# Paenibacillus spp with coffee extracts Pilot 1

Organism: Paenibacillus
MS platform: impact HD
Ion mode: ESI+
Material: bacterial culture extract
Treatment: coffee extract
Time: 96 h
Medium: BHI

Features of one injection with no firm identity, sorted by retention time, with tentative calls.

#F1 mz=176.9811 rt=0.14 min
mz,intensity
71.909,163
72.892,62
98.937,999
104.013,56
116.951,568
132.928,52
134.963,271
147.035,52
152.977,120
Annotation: Likely inorganic or metal-containing ion.

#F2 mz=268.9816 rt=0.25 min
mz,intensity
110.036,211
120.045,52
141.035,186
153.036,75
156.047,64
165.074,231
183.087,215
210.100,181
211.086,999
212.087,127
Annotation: Likely inorganic or metal-containing ion. This scan alone may not settle the call.

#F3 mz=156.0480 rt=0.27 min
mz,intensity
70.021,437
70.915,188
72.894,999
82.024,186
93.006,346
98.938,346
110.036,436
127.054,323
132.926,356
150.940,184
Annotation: Not annotated.

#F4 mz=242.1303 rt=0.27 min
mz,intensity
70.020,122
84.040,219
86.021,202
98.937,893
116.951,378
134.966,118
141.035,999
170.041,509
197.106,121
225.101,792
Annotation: No confident match or formula.

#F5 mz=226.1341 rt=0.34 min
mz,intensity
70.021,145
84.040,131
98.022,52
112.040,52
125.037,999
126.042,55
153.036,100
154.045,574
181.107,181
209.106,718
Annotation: Tentative composition C14H16N3+. This scan alone may not settle the call.

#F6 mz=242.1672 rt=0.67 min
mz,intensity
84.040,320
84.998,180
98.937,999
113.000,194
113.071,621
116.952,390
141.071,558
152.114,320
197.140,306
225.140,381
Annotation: Precursor loses NH3 to 225.140.

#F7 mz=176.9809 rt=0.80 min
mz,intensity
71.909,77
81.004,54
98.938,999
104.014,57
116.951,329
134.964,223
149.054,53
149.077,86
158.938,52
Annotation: Likely inorganic or metal-containing ion.

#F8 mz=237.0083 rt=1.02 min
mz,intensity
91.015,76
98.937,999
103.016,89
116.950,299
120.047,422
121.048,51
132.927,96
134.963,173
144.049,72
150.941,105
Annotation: Likely inorganic or metal-containing ion.

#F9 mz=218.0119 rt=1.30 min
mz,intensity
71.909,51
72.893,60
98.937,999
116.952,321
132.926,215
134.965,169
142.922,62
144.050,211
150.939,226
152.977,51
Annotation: Likely inorganic or metal-containing ion.

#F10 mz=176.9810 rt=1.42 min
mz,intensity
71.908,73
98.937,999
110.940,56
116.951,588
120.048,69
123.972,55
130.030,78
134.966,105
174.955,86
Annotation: Likely inorganic or metal-containing ion.

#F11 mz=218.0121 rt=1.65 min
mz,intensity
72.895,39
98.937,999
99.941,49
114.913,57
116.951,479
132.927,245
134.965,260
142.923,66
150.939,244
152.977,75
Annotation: Likely inorganic or metal-containing ion.

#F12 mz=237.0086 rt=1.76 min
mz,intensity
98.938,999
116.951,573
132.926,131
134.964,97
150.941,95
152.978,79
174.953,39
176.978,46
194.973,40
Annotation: Likely inorganic or metal-containing ion.

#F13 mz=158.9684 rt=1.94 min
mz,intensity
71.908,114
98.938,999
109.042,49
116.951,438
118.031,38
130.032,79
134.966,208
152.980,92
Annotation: Likely inorganic or metal-containing ion.

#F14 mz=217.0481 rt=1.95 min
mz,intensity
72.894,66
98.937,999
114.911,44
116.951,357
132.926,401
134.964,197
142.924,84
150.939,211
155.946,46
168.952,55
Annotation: Likely inorganic or metal-containing ion.

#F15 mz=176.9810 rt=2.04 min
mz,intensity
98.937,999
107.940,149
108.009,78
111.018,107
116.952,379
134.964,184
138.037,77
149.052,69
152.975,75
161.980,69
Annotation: Likely inorganic or metal-containing ion.

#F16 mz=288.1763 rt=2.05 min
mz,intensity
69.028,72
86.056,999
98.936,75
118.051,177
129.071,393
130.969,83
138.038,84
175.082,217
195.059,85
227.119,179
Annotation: Small ions: 129.071 C10H9+.

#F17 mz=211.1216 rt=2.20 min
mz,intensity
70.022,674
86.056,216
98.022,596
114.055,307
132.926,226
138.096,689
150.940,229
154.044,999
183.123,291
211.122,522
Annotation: Unassigned.

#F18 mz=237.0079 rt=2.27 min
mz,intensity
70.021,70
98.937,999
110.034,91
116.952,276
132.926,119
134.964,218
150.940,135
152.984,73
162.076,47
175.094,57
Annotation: Likely inorganic or metal-containing ion.

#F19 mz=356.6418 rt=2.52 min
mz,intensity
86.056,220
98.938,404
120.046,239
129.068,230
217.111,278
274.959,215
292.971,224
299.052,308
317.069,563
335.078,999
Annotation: Unassigned.

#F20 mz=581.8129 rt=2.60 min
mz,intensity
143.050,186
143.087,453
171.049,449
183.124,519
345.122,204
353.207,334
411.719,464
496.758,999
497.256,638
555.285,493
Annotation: No confident match or formula.

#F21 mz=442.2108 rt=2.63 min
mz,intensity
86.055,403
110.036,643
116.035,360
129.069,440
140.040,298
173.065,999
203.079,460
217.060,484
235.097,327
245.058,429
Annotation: Small ions: 129.069 C10H9+.

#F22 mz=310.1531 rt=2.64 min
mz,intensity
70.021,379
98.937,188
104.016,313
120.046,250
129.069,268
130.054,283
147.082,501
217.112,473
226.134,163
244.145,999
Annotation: Small ions: 129.069 C10H9+.

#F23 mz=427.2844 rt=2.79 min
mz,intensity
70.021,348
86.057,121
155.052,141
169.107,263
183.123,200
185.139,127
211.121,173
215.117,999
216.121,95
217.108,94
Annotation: No annotation.

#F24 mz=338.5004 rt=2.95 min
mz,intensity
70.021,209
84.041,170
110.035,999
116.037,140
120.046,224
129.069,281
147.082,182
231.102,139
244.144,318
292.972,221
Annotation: Small ions: 129.069 C10H9+, 110.035 C4H4N3O+.

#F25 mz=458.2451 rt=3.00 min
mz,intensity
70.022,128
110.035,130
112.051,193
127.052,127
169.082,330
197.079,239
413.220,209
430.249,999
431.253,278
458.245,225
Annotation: Precursor loses CO to 430.249. Small ions: 110.035 C4H4N3O+.

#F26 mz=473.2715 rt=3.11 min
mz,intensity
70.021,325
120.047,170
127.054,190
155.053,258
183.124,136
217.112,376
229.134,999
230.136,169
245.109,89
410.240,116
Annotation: Small ions: 127.054 C10H7+.

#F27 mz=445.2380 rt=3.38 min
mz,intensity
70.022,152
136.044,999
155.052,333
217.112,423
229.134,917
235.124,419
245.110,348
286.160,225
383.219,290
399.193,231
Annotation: Likely magnesium adduct ion: MgC17H38N2O8Na+.

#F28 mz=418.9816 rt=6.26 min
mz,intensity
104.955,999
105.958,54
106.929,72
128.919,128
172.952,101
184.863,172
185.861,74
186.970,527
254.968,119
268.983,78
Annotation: Likely inorganic or metal-containing ion.

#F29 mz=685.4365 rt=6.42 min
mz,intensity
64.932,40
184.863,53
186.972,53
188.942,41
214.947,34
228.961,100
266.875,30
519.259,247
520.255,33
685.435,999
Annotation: Tentative composition C42H63NaO4P+. Another ion of the same compound would help confirm this.

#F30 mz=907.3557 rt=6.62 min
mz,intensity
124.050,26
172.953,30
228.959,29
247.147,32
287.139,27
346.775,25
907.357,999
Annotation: Tentative composition C42H60NaO20+. This scan alone may not settle the call.

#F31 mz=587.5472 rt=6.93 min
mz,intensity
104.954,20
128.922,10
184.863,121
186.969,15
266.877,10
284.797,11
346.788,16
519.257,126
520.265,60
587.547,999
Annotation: Likely inorganic or metal-containing ion. This scan alone may not settle the call.

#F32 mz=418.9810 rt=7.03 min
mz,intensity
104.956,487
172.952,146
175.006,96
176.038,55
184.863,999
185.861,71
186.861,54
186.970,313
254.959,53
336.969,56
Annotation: Likely inorganic or metal-containing ion.

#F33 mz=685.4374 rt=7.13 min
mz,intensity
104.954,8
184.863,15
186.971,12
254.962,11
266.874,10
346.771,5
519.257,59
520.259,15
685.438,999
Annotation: Composition C42H63NaO4P+; not identified further. Another ion of the same compound would help confirm this.

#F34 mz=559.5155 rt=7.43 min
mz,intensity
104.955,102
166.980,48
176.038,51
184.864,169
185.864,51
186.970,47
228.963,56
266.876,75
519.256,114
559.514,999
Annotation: Likely inorganic or metal-containing ion.
